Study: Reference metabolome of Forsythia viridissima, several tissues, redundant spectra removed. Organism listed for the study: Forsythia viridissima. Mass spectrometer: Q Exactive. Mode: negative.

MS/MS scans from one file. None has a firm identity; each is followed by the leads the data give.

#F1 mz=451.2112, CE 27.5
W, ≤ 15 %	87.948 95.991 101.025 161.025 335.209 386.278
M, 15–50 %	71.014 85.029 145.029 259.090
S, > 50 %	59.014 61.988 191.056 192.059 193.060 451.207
By mass alone: 101.025 C4H5O3-, 85.029 C4H5O2-, 71.014 C3H3O2-, 59.014 C2H3O2-. Candidate ion formulas, none certain: C19H35N2O8S- 0.13. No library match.

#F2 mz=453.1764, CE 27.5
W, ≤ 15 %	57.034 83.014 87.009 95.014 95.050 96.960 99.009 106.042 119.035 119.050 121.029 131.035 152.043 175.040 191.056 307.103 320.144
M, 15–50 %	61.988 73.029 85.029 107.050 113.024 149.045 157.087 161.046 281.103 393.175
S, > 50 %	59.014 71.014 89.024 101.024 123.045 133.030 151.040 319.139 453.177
The ion is C22H29O10-.
Assigned peaks: 57.034 = C3H5O-; 59.014 = C2H3O2-; 71.014 = C3H3O2-; 73.029 = C3H5O2-; 83.014 = C4H3O2-; 85.029 = C4H5O2-; 87.009 = C3H3O3-; 89.024 = C3H5O3-; 95.014 = C5H3O2-; 95.050 = C6H7O-; 99.009 = C4H3O3-; 101.024 = C4H5O3-; 107.050 = C7H7O-; 113.024 = C5H5O3-; 119.035 = C4H7O4-; 119.050 = C8H7O-; 121.029 = C7H5O2-; 123.045 = C7H7O2-; 131.035 = C5H7O4-; 133.030 = C8H5O2-; 149.045 = C5H9O5-; 151.040 = C8H7O3-; 157.087 = C8H13O3-; 161.046 = C6H9O5-; 175.040 = C10H7O3-; 191.056 = C7H11O6-; 281.103 = C14H17O6-; 453.177 = C22H29O10- (precursor)

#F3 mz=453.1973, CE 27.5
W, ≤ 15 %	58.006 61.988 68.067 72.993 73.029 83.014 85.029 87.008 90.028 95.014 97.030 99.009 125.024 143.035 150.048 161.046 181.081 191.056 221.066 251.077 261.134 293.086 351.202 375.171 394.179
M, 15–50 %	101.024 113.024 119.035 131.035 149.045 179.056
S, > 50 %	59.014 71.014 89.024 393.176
[M+CH3COO]- of C17H30O10; a weak lead is 3-Hexenylvicianoside, CCC=CCCOC1OC(COC2OCC(O)C(O)C2O)C(O)C(O)C1O or something close to it. Class: Fatty Acyls.
Assigned peaks: 59.014 = C2H3O2-; 71.014 = C3H3O2-; 73.029 = C3H5O2-; 85.029 = C4H5O2-; 89.024 = C3H5O3-; 99.009 = C4H3O3-; 101.024 = C4H5O3-; 113.024 = C5H5O3-; 119.035 = C4H7O4-; 131.035 = C5H7O4-; 149.045 = C5H9O5-; 161.046 = C6H9O5-; 179.056 = C6H11O6-; 191.056 = C7H11O6-

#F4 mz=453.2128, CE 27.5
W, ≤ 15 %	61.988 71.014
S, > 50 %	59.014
Ion formula probably C23H33O9-.
Assigned peaks: 59.014 = C2H3O2-

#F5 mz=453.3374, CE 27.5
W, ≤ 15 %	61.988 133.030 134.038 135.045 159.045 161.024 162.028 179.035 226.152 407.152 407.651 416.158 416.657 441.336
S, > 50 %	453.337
Ion formula probably C30H45O3-.

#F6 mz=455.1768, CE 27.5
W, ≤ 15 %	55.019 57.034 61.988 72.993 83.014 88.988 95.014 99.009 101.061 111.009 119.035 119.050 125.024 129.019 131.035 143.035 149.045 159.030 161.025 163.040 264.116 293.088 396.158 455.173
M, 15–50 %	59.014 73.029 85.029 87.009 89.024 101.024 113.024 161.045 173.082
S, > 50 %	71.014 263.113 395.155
The ion is C18H31O13-.
Assigned peaks: 59.014 = C2H3O2-; 71.014 = C3H3O2-; 73.029 = C3H5O2-; 83.014 = C4H3O2-; 85.029 = C4H5O2-; 87.009 = C3H3O3-; 89.024 = C3H5O3-; 95.014 = C5H3O2-; 99.009 = C4H3O3-; 101.024 = C4H5O3-; 113.024 = C5H5O3-; 119.050 = C8H7O-; 125.024 = C6H5O3-; 129.019 = C5H5O4-; 149.045 = C5H9O5-; 159.030 = C6H7O5-; 161.045 = C6H9O5-; 163.040 = C9H7O3-; 173.082 = C8H13O4-; 455.173 = C18H31O13- (precursor)

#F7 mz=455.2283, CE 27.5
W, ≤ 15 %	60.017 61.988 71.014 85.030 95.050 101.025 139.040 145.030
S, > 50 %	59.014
Ion formula probably C23H35O9-.
Assigned peaks: 59.014 = C2H3O2-; 139.040 = C7H7O3-

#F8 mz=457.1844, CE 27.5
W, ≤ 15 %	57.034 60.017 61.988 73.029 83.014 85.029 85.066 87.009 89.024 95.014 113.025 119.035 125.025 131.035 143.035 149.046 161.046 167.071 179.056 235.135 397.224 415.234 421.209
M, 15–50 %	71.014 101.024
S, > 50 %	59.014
By mass alone: 113.025 C5H5O3-, 101.024 C4H5O3-, 89.024 C3H5O3-, 85.066 C5H9O-, 73.029 C3H5O2-, 71.014 C3H3O2-, 59.014 C2H3O2-. No confident formula. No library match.

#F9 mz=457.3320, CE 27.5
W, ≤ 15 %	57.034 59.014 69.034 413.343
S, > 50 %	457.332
Likely Platanic acid, CC(=O)C1CCC2(C(=O)O)CCC3(C)C(CCC4C5(C)CCC(O)C(C)(C)C5CCC43C)C12 or a close isomer (C29H46O4, [M-H]-). Class: Steroids and steroid derivatives.
Structure candidates for C29H46O4 [M-H]-, most likely first: Platanic acid, CC(=O)C1CCC2(C(=O)O)CCC3(C)C(CCC4C5(C)CCC(O)C(C)(C)C5CCC43C)C12 (0.37); CC1CCCC2(C)C1CCC1(C)C2CCC2C3C(C(C)C(=O)O)CCC3(C(=O)O)CCC21C (0.03); not listed (0.60)
Assigned peaks: 57.034 = C3H5O-; 59.014 = C2H3O2-; 69.034 = C4H5O-; 413.343 = C28H45O2- (loss of CO2); 457.332 = C29H45O4- (precursor)

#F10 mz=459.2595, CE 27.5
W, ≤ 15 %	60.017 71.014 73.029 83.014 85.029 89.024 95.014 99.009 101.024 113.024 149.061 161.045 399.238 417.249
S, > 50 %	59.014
Likely formula C23H40O9 ([M-H]-, ion C23H39O9-).
Assigned peaks: 59.014 = C2H3O2-; 71.014 = C3H3O2-; 85.029 = C4H5O2-; 113.024 = C5H5O3-; 399.238 = C21H35O7- (loss of C2H4O2)

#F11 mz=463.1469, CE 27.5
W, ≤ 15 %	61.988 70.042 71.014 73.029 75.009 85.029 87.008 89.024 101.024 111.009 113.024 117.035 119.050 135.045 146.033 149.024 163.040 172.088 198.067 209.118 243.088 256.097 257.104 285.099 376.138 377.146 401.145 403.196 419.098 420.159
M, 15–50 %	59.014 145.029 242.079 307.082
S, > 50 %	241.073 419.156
Ion formula probably C20H23N4O9-.
Assigned peaks: 59.014 = C2H3O2-; 71.014 = C3H3O2-; 75.009 = C2H3O3-; 89.024 = C3H5O3-; 111.009 = C5H3O3-; 117.035 = C8H5O-; 119.050 = C8H7O-; 135.045 = C8H7O2-; 145.029 = C9H5O2-; 163.040 = C9H7O3-; 198.067 = C11H8N3O-; 243.088 = C11H15O6-; 307.082 = C13H13N3O6-•; 419.098 = C18H17N3O9-•

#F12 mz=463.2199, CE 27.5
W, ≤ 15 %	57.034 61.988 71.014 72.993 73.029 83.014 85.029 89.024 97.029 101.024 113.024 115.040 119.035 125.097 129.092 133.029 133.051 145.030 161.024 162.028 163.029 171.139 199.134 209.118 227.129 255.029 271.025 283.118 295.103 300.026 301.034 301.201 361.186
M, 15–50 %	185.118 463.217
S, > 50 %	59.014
By mass alone: 115.040 C5H7O3-, 101.024 C4H5O3-, 89.024 C3H5O3-, 71.014 C3H3O2-, 59.014 C2H3O2-. Candidate ion formulas, none certain: C22H31N4O7- 0.37; C21H35O11- 0.19. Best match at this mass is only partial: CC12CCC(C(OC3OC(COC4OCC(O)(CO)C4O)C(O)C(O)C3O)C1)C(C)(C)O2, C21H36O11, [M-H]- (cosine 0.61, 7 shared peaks).

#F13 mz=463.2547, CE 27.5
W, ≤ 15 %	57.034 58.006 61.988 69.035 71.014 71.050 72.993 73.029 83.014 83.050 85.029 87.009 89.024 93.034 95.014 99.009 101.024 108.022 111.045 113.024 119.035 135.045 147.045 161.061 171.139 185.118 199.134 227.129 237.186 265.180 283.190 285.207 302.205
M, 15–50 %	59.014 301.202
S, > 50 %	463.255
Likely formula C22H40O10 ([M-H]-, ion C22H39O10-).
Assigned peaks: 57.034 = C3H5O-; 59.014 = C2H3O2-; 71.014 = C3H3O2-; 72.993 = C2HO3-; 73.029 = C3H5O2-; 83.050 = C5H7O-; 85.029 = C4H5O2-; 87.009 = C3H3O3-; 89.024 = C3H5O3-; 101.024 = C4H5O3-; 111.045 = C6H7O2-; 113.024 = C5H5O3-; 119.035 = C4H7O4-; 147.045 = C9H7O2-; 161.061 = C10H9O2-; 171.139 = C10H19O2-; 199.134 = C11H19O3-; 227.129 = C12H19O4-; 237.186 = C15H25O2-; 463.255 = C22H39O10- (precursor)

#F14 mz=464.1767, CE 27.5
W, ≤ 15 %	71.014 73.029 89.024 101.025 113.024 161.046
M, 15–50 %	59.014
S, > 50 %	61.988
By mass alone: 59.014 C2H3O2-. Candidate ion formulas, none certain: C19H30NO12- 0.77; C23H32NO5P2- 0.17. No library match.

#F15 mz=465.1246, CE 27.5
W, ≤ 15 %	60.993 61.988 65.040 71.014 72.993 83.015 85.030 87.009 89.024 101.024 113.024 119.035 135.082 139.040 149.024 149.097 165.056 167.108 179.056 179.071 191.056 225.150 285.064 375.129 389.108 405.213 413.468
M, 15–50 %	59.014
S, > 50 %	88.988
Ion formula probably C18H25O14-.
Assigned peaks: 59.014 = C2H3O2-; 60.993 = CHO3-; 71.014 = C3H3O2-; 88.988 = C2HO4-; 89.024 = C3H5O3-; 119.035 = C4H7O4-; 167.108 = C10H15O2-

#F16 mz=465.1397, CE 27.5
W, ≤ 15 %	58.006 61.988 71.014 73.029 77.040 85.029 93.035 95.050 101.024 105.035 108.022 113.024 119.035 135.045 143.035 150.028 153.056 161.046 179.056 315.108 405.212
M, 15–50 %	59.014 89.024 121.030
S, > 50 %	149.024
Likely formula C22H26O11 ([M-H]-, ion C22H25O11-).
Assigned peaks: 59.014 = C2H3O2-; 71.014 = C3H3O2-; 89.024 = C3H5O3-; 95.050 = C6H7O-; 101.024 = C4H5O3-; 113.024 = C5H5O3-; 119.035 = C4H7O4-; 121.030 = C7H5O2-; 135.045 = C8H7O2-; 149.024 = C8H5O3-
